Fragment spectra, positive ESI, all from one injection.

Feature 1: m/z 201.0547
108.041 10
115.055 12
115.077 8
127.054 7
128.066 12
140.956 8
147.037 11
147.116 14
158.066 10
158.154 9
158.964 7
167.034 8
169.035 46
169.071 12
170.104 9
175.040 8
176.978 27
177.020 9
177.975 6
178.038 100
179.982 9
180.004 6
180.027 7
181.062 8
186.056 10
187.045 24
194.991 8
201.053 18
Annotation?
Mass differences fit C3H2O3 to 115.055. By mass alone: 127.054 C10H7+. No confident formula. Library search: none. tR 4.6 min.

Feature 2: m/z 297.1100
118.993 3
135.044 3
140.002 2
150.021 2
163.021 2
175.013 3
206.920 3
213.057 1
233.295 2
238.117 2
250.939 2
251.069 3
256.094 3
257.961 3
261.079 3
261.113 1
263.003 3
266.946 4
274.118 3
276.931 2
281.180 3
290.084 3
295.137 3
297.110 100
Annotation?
The ion is C16H18NaO4+. This ion alone may not settle the call. tR 4.5 min.

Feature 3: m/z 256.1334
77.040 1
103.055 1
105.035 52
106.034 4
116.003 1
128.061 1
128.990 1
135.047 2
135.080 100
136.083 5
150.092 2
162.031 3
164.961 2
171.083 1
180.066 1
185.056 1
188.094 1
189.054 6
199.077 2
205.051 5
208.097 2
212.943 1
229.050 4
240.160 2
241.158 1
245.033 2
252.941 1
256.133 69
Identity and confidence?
The ion is C16H18NO2+. A better scan would help confirm this. Confidence 0.91. tR 4.7 min.
Fragment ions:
- 135.080 = C9H11O+ loss of C7H7NO
- 256.133 = C16H18NO2+ precursor

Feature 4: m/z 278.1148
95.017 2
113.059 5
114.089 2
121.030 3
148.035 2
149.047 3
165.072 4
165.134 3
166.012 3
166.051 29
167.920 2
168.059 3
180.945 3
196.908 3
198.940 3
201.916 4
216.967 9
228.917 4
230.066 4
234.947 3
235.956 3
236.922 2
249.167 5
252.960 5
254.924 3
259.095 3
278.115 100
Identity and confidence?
Ion formula probably C16H17NNaO2+. This ion alone may not settle the call. tR 4.7 min.

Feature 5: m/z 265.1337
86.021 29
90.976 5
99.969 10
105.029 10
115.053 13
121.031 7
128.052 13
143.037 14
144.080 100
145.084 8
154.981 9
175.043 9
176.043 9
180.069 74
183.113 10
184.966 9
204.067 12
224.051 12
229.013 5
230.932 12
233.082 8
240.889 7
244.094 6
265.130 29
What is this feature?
Tentatively N-[2-(1H-indol-3-yl)ethyl]benzamide, O=C(NCCc1c[nH]c2ccccc12)c1ccccc1 (C17H16N2O, [M+H]+). Class: Indoles and derivatives. Confidence 0.62. tR 4.7 min.
Fragment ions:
- 115.053 = C9H7+ loss of C8H10N2O
- 144.080 = C10H10N+ loss of C7H7NO
- 265.130 = C17H17N2O+ precursor
Structure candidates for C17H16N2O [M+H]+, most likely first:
- N-[2-(1H-indol-3-yl)ethyl]benzamide, O=C(NCCc1c[nH]c2ccccc12)c1ccccc1: 0.62
- 2-[2-(1H-indol-3-yl)ethyliminomethyl]phenol, Oc1ccccc1C=NCCc1c[nH]c2ccccc12: 0.05
- something else: 0.33

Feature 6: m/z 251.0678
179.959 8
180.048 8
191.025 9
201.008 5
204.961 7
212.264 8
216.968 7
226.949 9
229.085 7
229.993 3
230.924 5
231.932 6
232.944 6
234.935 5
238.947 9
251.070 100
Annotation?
The ion is C14H12NaO3+. This ion alone may not settle the call. tR 4.7 min.

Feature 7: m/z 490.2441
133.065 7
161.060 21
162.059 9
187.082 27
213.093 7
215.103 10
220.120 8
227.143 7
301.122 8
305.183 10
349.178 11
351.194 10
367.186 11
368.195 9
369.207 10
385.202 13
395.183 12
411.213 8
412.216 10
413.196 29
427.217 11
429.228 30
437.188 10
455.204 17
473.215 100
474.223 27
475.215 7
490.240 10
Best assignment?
Ion formula probably C26H36NO8+. Confidence 0.60. tR 4.7 min.
Fragment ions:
- 133.065 = C9H9O+
- 161.060 = C10H9O2+
- 220.120 = C9H18NO5+
- 227.143 = C16H19O+
- 349.178 = C23H25O3+ loss of C3H11NO5
- 351.194 = C23H27O3+ loss of C3H9NO5
- 369.207 = C23H29O4+ loss of C3H7NO4
- 385.202 = C23H29O5+ loss of C3H7NO3
- 395.183 = C24H27O5+ loss of C2H9NO3
- 411.213 = C25H31O5+ loss of CH5NO3
- 413.196 = C24H29O6+ loss of C2H7NO2
- 429.228 = C25H33O6+ loss of CH3NO2
- 455.204 = C26H31O7+ loss of H2O + NH3
- 473.215 = C26H33O8+ loss of NH3
- 490.240 = C26H36NO8+ precursor
Structure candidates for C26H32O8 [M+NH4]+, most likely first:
- CC1(C)OC2CC(=O)OCC23C1CC(O)C1(C)C3CCC2(C)C(c3ccoc3)OC(=O)C3OC321: 0.44
- Isoobacunoic acid, CC1(C)OC(CC(=O)O)C2(C)C1CC(=O)C1(C)C2CCC2(C)C(c3ccoc3)OC(=O)C3OC321: 0.04
- something else: 0.52

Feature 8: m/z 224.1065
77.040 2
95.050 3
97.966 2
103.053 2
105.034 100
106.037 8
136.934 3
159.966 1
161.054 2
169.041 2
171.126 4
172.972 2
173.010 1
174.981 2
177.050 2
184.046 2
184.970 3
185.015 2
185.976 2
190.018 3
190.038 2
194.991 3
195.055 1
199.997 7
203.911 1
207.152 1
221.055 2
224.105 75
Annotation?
The ion is C15H14NO+. A better scan would help confirm this. Confidence 0.98. tR 4.7 min.
Fragment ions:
- 105.034 = C7H5O+ loss of C8H9N
- 224.105 = C15H14NO+ precursor

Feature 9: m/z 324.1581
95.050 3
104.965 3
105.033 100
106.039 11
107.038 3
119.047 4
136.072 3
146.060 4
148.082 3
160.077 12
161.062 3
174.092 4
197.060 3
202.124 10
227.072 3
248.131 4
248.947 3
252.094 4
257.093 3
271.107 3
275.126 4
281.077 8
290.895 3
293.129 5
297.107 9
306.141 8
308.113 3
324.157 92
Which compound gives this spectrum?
Ion C20H22NO3+, likely [M+H]+ of C20H21NO3; structure open. A better scan would help confirm this. Confidence 0.85. tR 4.5 min.
Fragment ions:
- 105.033 = C7H5O+
- 160.077 = C10H10NO+ loss of C10H12O2
- 202.124 = C13H16NO+ loss of C7H6O2
- 324.157 = C20H22NO3+ precursor

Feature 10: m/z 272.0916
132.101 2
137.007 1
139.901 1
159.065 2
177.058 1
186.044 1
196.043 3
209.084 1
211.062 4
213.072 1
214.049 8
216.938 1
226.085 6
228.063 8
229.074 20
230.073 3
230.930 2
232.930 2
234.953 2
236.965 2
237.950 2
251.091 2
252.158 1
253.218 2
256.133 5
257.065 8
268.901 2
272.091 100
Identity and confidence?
Ion C15H14NO4+, likely [M+H]+ of C15H13NO4; structure open. Confidence 0.81. tR 4.5 min.
Fragment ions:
- 214.049 = C12H8NO3+ loss of C3H6O
- 226.085 = C14H12NO2+ loss of CH2O2
- 272.091 = C15H14NO4+ precursor
Structure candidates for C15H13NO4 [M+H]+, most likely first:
- Pummeline, COc1cc(O)c2c(=O)c3ccc(O)cc3n(C)c2c1: 0.10
- 1,8-dihydroxy-3-methoxy-10-methylacridin-9-one, COc1cc(O)c2c(=O)c3c(O)cccc3n(C)c2c1: 0.04
- 3,6-dimethoxy-2-methyl-9H-carbazole-1,4-dione, COC1=C(C)C(=O)c2[nH]c3ccc(OC)cc3c2C1=O: 0.04
- 1-hydroxy-3,5-dimethoxy-10H-acridin-9-one, COc1cc(O)c2c(=O)c3cccc(OC)c3[nH]c2c1: 0.03
- 1,3-dihydroxy-5-methoxy-10-methylacridin-9-one, COc1cccc2c(=O)c3c(O)cc(O)cc3n(C)c12: 0.03
- something else: 0.76

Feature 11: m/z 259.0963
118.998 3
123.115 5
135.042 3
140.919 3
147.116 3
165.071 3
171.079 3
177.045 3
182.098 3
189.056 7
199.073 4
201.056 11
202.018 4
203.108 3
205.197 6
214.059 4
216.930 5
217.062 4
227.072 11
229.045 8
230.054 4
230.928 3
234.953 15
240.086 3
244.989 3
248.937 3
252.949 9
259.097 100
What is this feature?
Ion formula probably C15H15O4+. tR 4.7 min.

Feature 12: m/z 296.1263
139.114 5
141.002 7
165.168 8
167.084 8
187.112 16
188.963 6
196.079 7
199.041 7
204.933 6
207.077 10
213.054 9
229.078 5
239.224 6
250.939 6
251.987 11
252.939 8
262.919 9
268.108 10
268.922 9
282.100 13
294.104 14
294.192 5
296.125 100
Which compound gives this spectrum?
The ion is C16H19NNaO3+. This ion alone may not settle the call. tR 4.5 min.

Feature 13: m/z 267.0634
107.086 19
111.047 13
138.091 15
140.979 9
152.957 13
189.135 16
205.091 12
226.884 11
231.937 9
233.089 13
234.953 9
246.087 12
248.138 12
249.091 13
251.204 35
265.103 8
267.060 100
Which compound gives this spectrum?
The ion is C14H12NaO4+. This ion alone may not settle the call. Some main peaks are unassigned, so the spectrum may be mixed. tR 4.6 min.

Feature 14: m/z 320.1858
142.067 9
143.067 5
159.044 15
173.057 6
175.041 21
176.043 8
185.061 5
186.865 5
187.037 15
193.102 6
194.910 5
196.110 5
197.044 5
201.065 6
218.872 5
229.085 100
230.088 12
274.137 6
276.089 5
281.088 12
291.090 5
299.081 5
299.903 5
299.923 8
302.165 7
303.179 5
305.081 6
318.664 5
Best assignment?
Ion formula probably C18H26NO4+. A better scan would help confirm this. Some main peaks are unassigned, so the spectrum may be mixed. tR 4.5 min.

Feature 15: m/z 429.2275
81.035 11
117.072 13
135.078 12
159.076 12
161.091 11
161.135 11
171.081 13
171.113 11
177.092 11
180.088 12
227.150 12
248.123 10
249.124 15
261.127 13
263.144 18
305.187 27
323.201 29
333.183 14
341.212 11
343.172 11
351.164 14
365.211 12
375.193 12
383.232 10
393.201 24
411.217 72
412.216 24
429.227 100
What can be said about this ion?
Ion formula probably C25H33O6+. tR 4.7 min.

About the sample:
Sample origin: Citrus sinensis
Mass spectrometer: maXis 4G
Preparation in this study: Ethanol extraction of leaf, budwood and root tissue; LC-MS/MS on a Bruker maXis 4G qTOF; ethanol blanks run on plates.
Sample: health: Sick; genotype: rootstock Swingle; material: Roots; extract: ethanol; setting: orchard grove; disease rating: 3; strain: Hamlin scion
Project: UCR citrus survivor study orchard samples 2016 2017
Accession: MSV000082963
